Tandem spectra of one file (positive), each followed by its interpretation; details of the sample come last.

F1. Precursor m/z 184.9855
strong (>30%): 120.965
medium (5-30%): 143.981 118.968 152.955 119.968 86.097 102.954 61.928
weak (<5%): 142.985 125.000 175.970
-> Likely inorganic or metal-containing ion. (p = 0.80). Retention 507 s.

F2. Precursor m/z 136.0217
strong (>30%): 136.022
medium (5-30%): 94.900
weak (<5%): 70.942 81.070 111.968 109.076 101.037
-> Likely inorganic or metal-containing ion. (p = 0.80). Retention 511 s.

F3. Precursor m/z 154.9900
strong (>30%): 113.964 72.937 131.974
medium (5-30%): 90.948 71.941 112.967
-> Likely inorganic or metal-containing ion. (p = 0.80). Retention 508 s.

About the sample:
Species: Mus musculus
Acquired on: Q Exactive
Extract: methanol-water (1:1)
Method: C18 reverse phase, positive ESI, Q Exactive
Sex: female
Material: ovary
Study: ABX 3D Mouse Plates 17-21
